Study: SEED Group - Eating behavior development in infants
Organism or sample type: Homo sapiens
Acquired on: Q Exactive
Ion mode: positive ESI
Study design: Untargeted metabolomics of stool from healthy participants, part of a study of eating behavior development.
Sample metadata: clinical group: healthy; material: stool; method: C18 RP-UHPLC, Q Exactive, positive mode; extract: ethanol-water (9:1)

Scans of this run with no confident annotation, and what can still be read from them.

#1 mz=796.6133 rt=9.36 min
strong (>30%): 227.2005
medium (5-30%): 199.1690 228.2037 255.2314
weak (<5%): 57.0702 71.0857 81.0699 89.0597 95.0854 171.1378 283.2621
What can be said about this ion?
Tentatively CCCCCCCCCCCC(=O)OCCOCCOCCOCCOCCOCCOCCOCCOCCOC(=O)CCCCCCCCCCC or a related isomer (C42H82O12, [M+NH4]+).
Chance of each structure for C42H82O12 [M+NH4]+: CCCCCCCCCCCC(=O)OCCOCCOCCOCCOCCOCCOCCOCCOCCOC(=O)CCCCCCCCCCC, p=59% | CCCCCCCCCCCCCC(=O)OCCOCCOCCOCCOCCOCCOCCOCCOCCOC(=O)CCCCCCCCC (in silico), p=3% | something else, p=38%
Peak assignments: 255.2314 = C16H31O2+ | 227.2005 = C14H27O2+ | 199.1690 = C12H23O2+

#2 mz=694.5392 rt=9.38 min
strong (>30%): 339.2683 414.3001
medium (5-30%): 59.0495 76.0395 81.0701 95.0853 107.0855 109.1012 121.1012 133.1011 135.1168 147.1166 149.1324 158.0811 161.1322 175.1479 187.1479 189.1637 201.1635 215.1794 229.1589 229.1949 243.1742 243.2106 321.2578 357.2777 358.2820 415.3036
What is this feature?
Tentatively CCCCCC=CCC=CCCCCCCCC(=O)OC1CCC2(C)C(CCC3C2CC(O)C2(C)C(C(C)CCC(=O)NCC(=O)O)CCC32)C1 or a related isomer (C44H73NO6, [M+H-H2O]+).
Chance of each structure for C44H73NO6 [M+H-H2O]+: CCCCCC=CCC=CCCCCCCCC(=O)OC1CCC2(C)C(CCC3C2CC(O)C2(C)C(C(C)CCC(=O)NCC(=O)O)CCC32)C1, p=55% | something else, p=45%
Peak assignments: 414.3001 = C26H40NO3+ | 357.2777 = C24H37O2+ | 339.2683 = C24H35O+ | 321.2578 = C24H33+ | 243.2106 = C18H27+ | 243.1742 = C17H23O+ | 229.1949 = C17H25+ | 229.1589 = C16H21O+ | 215.1794 = C16H23+ | 201.1635 = C15H21+ | 189.1637 = C14H21+ | 187.1479 = C14H19+ | 175.1479 = C13H19+ | 161.1322 = C12H17+ | 158.0811 = C7H12NO3+ | 149.1324 = C11H17+ | 147.1166 = C11H15+ | 135.1168 = C10H15+ | 133.1011 = C10H13+ | 109.1012 = C8H13+ | 107.0855 = C8H11+ | 95.0853 = C7H11+ | 81.0701 = C6H9+ | 76.0395 = C2H6NO2+ | 59.0495 = C3H7O+

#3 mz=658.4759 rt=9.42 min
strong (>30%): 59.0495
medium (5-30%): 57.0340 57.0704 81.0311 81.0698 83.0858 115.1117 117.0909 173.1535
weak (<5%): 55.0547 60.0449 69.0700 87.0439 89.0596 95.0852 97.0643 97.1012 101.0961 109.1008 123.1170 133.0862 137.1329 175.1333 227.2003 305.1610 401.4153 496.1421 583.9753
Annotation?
Fragments with one fitting formula: 117.0909 C6H13O2+, 115.1117 C7H15O+, 83.0858 C6H11+, 81.0698 C6H9+, 59.0495 C3H7O+, 57.0704 C4H9+, 57.0340 C3H5O+.

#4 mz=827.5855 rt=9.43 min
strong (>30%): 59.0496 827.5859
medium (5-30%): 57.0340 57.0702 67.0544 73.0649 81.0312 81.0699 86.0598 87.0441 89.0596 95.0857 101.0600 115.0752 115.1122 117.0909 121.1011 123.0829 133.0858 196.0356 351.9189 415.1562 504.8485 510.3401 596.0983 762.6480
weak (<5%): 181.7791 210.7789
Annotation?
Fragments with one fitting formula: 115.1122 C7H15O+, 101.0600 C5H9O2+, 95.0857 C7H11+, 89.0596 C4H9O2+, 87.0441 C4H7O2+, 86.0598 C4H8NO+, 81.0699 C6H9+, 73.0649 C4H9O+, 67.0544 C5H7+, 59.0496 C3H7O+, 57.0702 C4H9+, 57.0340 C3H5O+.

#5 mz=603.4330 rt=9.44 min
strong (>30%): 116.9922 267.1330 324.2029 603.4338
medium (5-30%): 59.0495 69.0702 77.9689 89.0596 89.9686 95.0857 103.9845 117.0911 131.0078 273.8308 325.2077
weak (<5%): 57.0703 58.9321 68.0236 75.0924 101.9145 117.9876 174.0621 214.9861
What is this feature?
Fragments with one fitting formula: 117.0911 C6H13O2+, 95.0857 C7H11+, 89.0596 C4H9O2+, 69.0702 C5H9+, 59.0495 C3H7O+.

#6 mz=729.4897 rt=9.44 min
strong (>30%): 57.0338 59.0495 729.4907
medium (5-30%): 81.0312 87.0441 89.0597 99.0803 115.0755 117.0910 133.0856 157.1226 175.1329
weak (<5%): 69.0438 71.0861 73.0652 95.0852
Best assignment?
Ranked ion formulas (unconfirmed): C41H70NaO9+ (score 0.52, explains 96%); C38H69N2O11+ (score 0.09, explains 91%). If right, neutral C41H70O9, [M+Na]+. Assuming C41H70NaO9+: main product ions: 175.1329 C9H19O3+, 157.1226 C9H17O2+, 117.0910 C6H13O2+, 115.0755 C6H11O2+, 99.0803 C6H11O+, 95.0852 C7H11+, 87.0441 C4H7O2+, 81.0312 C3H6NaO+, 59.0495 C3H7O+, 57.0338 C3H5O+.

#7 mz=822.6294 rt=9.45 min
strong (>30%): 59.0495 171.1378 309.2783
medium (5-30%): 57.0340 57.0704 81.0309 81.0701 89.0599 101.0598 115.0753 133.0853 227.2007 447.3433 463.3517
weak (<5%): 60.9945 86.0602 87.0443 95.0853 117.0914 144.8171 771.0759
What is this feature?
Ion formula probably C44H88NO12+.
Peak assignments: 309.2783 = C20H37O2+ | 227.2007 = C14H27O2+ | 171.1378 = C10H19O2+ | 117.0914 = C6H13O2+ | 115.0753 = C6H11O2+ | 101.0598 = C5H9O2+ | 95.0853 = C7H11+ | 87.0443 = C4H7O2+ | 81.0701 = C6H9+ | 59.0495 = C3H7O+ | 57.0704 = C4H9+ | 57.0340 = C3H5O+

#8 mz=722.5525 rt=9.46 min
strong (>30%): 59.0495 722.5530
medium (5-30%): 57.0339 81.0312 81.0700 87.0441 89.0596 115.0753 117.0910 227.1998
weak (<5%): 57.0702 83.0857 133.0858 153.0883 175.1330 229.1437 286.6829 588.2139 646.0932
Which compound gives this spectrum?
Probably HexCer 34:1;O2, C40H77NO8, as [M+Na]+. This ion alone may not settle the call.
Peak assignments: 722.5530 = precursor | 229.1437 = C12H21O4+ | 227.1998 = C14H27O2+ | 175.1330 = C9H19O3+ | 117.0910 = C6H13O2+ | 115.0753 = C6H11O2+ | 87.0441 = C4H7O2+ | 81.0700 = C6H9+ | 81.0312 = C3H6NaO+ | 59.0495 = C3H7O+ | 57.0702 = C4H9+ | 57.0339 = C3H5O+

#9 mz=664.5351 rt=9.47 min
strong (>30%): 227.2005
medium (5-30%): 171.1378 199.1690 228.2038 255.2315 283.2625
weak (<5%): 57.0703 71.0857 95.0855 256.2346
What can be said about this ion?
Tentatively CCCCCCCCCCCCCCCC(=O)OCCOCCOCCOCCOCCOCCOC(=O)CCCCCCC or a related isomer (C36H70O9, [M+NH4]+). Likely class: Fatty Acyls.
Chance of each structure for C36H70O9 [M+NH4]+: CCCCCCCCCCCCCCCC(=O)OCCOCCOCCOCCOCCOCCOC(=O)CCCCCCC, p=29% | CCCCCCCCCCCC(=O)OCCOCCOCCOCCOCCOCCOC(=O)CCCCCCCCCCC, p=28% | CCCCCCCCCCCCCC(=O)OCCOCCOCCOCCOCCOCCOC(=O)CCCCCCCCC (in silico), p=4% | something else, p=39%
Peak assignments: 283.2625 = C18H35O2+ | 255.2315 = C16H31O2+ | 227.2005 = C14H27O2+ | 199.1690 = C12H23O2+ | 171.1378 = C10H19O2+

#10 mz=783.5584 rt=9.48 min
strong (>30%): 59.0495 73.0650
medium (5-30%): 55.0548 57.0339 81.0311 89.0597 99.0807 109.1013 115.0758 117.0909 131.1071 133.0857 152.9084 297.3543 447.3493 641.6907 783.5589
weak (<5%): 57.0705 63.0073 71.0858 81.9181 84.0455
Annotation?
Fragments with one fitting formula: 131.1071 C7H15O2+, 117.0909 C6H13O2+, 115.0758 C6H11O2+, 109.1013 C8H13+, 99.0807 C6H11O+, 89.0597 C4H9O2+, 73.0650 C4H9O+, 59.0495 C3H7O+, 57.0339 C3H5O+, 55.0548 C4H7+.

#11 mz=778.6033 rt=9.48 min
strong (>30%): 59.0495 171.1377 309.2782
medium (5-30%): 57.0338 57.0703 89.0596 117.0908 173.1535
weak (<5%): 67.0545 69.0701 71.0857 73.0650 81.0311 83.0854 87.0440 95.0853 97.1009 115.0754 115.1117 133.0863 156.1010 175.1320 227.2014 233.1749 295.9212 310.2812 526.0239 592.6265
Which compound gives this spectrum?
Ion formula probably C42H84NO11+. This ion alone may not settle the call.
Peak assignments: 309.2782 = C20H37O2+ | 227.2014 = C14H27O2+ | 173.1535 = C10H21O2+ | 171.1377 = C10H19O2+ | 117.0908 = C6H13O2+ | 115.0754 = C6H11O2+ | 59.0495 = C3H7O+ | 57.0703 = C4H9+ | 57.0338 = C3H5O+

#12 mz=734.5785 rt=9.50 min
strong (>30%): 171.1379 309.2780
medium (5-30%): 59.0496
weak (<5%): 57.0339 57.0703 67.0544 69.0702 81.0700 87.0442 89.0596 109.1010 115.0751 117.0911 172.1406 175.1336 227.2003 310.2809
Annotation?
C40H80NO10+; most likely C40H76O10 as [M+NH4]+. No structure assigned.
Chance of each structure for C40H76O10 [M+NH4]+: CCCCCCCCC=CCCCCCCCC(=O)OCCOCCOCCOCCOCCOCCOCCOC(=O)CCCCCCC (in silico), p=19% | something else, p=81%
Peak assignments: 309.2780 = C20H37O2+ | 171.1379 = C10H19O2+ | 59.0496 = C3H7O+ | 57.0703 = C4H9+ | 57.0339 = C3H5O+
